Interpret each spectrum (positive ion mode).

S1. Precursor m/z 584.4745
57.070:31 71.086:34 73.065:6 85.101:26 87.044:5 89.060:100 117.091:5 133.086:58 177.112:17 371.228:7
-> [M+NH4]+ of C30H62O9; a weak lead is CCCCCCCCCCCCCCOCCOCCOCCOCCOCCOCCOCCOCCO or something close to it. Class: Organooxygen compounds. Eluted at 5.0 min.
Structure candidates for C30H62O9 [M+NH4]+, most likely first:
  CCCCCCCCCCCCCCOCCOCCOCCOCCOCCOCCOCCOCCO (0.51)
  none of these (0.49)
Peaks:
  m/z 57.070 C4H9+
  m/z 71.086 C5H11+
  m/z 73.065 C4H9O+
  m/z 85.101 C6H13+
  m/z 87.044 C4H7O2+
  m/z 89.060 C4H9O2+
  m/z 117.091 C6H13O2+
  m/z 133.086 C6H13O3+
  m/z 177.112 C8H17O4+
  m/z 371.228 C16H35O9+

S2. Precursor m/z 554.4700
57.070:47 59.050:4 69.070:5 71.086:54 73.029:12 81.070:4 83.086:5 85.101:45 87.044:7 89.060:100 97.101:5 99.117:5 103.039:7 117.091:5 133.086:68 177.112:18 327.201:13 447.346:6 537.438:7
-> Low-mass fragments fit 103.039 C4H7O3+, 99.117 C7H15+, 89.060 C4H9O2+, 87.044 C4H7O2+, 85.101 C6H13+, 83.086 C6H11+, 73.029 C3H5O2+, 71.086 C5H11+, 69.070 C5H9+, 57.070 C4H9+. Often a marker: 89.060 (polyethylene glycol unit); isomers are possible. No formula scored well. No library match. Eluted at 5.0 min.

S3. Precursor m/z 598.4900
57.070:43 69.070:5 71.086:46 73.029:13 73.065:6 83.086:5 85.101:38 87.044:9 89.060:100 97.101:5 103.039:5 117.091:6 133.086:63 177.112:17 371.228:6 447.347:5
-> [M+NH4]+ of C31H64O9; a weak lead is CCCCCCCCCCCCCCCOCCOCCOCCOCCOCCOCCOCCOCCO or something close to it. Class: Organooxygen compounds. Eluted at 5.0 min.
Structure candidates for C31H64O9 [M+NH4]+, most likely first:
  CCCCCCCCCCCCCCCOCCOCCOCCOCCOCCOCCOCCOCCO (0.64)
  none of these (0.36)
Peaks:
  m/z 57.070 C4H9+
  m/z 69.070 C5H9+
  m/z 71.086 C5H11+
  m/z 73.029 C3H5O2+
  m/z 73.065 C4H9O+
  m/z 83.086 C6H11+
  m/z 85.101 C6H13+
  m/z 87.044 C4H7O2+
  m/z 97.101 C7H13+
  m/z 103.039 C4H7O3+
  m/z 117.091 C6H13O2+
  m/z 371.228 C16H35O9+

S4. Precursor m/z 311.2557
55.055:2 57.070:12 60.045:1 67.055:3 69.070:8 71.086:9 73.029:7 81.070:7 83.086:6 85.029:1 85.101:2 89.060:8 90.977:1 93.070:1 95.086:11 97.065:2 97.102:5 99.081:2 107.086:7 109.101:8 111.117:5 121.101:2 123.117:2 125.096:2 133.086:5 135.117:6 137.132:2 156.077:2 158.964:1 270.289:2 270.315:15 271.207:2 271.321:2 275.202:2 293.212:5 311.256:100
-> The ion is C19H35O3+. Eluted at 5.0 min.
Peaks:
  m/z 55.055 C4H7+
  m/z 57.070 C4H9+
  m/z 67.055 C5H7+
  m/z 69.070 C5H9+
  m/z 71.086 C5H11+
  m/z 73.029 C3H5O2+
  m/z 81.070 C6H9+
  m/z 83.086 C6H11+
  m/z 85.029 C4H5O2+
  m/z 85.101 C6H13+
  m/z 93.070 C7H9+
  m/z 95.086 C7H11+
  m/z 97.065 C6H9O+
  m/z 97.102 C7H13+
  m/z 99.081 C6H11O+
  m/z 107.086 C8H11+
  m/z 109.101 C8H13+
  m/z 111.117 C8H15+
  m/z 121.101 C9H13+ (loss of C10H22O3)
  m/z 123.117 C9H15+ (loss of C10H20O3)
  m/z 125.096 C8H13O+ (loss of C11H22O2)
  m/z 135.117 C10H15+ (loss of C9H20O3)
  m/z 137.132 C10H17+ (loss of C9H18O3)
  m/z 311.256 C19H35O3+ (precursor)

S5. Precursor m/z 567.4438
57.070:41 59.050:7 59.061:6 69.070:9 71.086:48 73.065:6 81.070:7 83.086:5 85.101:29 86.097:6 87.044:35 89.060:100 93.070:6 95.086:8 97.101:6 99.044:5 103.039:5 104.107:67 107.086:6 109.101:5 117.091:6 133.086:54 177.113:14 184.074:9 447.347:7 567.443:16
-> Best ion formula, uncertain: C30H63O9+. This spectrum alone may not be enough to confirm it. Eluted at 4.9 min.
Structure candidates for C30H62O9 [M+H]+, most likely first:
  CCCCCCCCCCCCCCOCCOCCOCCOCCOCCOCCOCCOCCO (0.23)
  none of these (0.77)
Peaks:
  m/z 57.070 C4H9+
  m/z 59.050 C3H7O+
  m/z 69.070 C5H9+
  m/z 71.086 C5H11+
  m/z 73.065 C4H9O+
  m/z 81.070 C6H9+
  m/z 83.086 C6H11+
  m/z 85.101 C6H13+
  m/z 87.044 C4H7O2+
  m/z 89.060 C4H9O2+
  m/z 93.070 C7H9+
  m/z 95.086 C7H11+
  m/z 97.101 C7H13+
  m/z 99.044 C5H7O2+
  m/z 103.039 C4H7O3+
  m/z 107.086 C8H11+
  m/z 109.101 C8H13+
  m/z 117.091 C6H13O2+
  m/z 133.086 C6H13O3+
  m/z 177.113 C8H17O4+
  m/z 567.443 C30H63O9+ (precursor)

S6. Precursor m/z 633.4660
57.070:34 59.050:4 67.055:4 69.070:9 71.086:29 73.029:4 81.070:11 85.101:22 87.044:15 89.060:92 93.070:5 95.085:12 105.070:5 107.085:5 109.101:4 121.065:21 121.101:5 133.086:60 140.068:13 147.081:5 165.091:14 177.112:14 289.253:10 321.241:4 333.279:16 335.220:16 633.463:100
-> Low-mass fragments fit 121.101 C9H13+, 107.085 C8H11+, 95.085 C7H11+, 93.070 C7H9+, 89.060 C4H9O2+, 87.044 C4H7O2+, 85.101 C6H13+, 81.070 C6H9+, 71.086 C5H11+, 69.070 C5H9+, 57.070 C4H9+. Often a marker: 89.060 (polyethylene glycol unit); isomers are possible. Candidate ion formulas, none certain: C33H65N2O9+ (96% of fragment height). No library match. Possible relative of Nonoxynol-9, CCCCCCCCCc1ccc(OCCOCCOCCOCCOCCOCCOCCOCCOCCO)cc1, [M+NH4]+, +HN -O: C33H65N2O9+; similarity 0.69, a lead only. Eluted at 4.9 min.

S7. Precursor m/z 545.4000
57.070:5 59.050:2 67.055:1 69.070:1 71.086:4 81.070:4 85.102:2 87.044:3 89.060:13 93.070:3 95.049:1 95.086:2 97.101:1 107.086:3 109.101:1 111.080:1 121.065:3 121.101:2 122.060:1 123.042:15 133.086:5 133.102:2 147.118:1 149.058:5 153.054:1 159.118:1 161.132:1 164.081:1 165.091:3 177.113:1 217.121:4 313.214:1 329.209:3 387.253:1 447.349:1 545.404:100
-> C28H58NaO8+; most likely C28H58O8 as [M+Na]+. No structure assigned. Another ion of the same compound would help confirm this. Eluted at 4.9 min.
Peaks:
  m/z 57.070 C4H9+
  m/z 59.050 C3H7O+
  m/z 67.055 C5H7+
  m/z 69.070 C5H9+
  m/z 71.086 C5H11+
  m/z 81.070 C6H9+
  m/z 85.102 C6H13+
  m/z 87.044 C4H7O2+
  m/z 93.070 C7H9+
  m/z 95.049 C6H7O+
  m/z 95.086 C7H11+
  m/z 97.101 C7H13+
  m/z 107.086 C8H11+
  m/z 109.101 C8H13+
  m/z 111.080 C7H11O+
  m/z 121.065 C8H9O+
  m/z 121.101 C9H13+
  m/z 133.102 C10H13+
  m/z 147.118 C11H15+
  m/z 159.118 C12H15+
  m/z 161.132 C12H17+
  m/z 165.091 C10H13O2+
  m/z 545.404 C28H58NaO8+ (precursor)

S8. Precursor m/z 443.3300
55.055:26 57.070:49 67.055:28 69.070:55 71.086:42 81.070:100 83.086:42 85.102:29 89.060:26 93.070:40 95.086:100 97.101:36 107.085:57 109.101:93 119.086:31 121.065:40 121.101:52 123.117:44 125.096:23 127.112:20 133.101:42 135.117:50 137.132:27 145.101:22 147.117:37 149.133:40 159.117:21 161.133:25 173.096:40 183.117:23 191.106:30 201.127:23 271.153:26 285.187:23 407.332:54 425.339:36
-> Candidate ion formulas, none certain: C32H43O+ (96% of fragment height). Assuming C32H43O+: assigned ions: 201.127 C14H17O+, 183.117 C14H15+, 173.096 C12H13O+, 161.133 C12H17+, 159.117 C12H15+, 149.133 C11H17+, 147.117 C11H15+, 145.101 C11H13+, 137.132 C10H17+, 135.117 C10H15+, 133.101 C10H13+, 127.112 C8H15O+, 125.096 C8H13O+, 123.117 C9H15+, 121.101 C9H13+, 121.065 C8H9O+, 119.086 C9H11+, 109.101 C8H13+, 107.085 C8H11+, 97.101 C7H13+, 95.086 C7H11+, 93.070 C7H9+, 85.102 C6H13+, 83.086 C6H11+, 81.070 C6H9+, 71.086 C5H11+, 69.070 C5H9+, 67.055 C5H7+, 57.070 C4H9+, 55.055 C4H7+. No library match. Eluted at 4.9 min.

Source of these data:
Sample origin: Homo sapiens
Instrument: Q Exactive
Extract: ethanol-water (9:1)
Material: feces
Method: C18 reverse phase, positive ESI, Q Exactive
Time: day 6
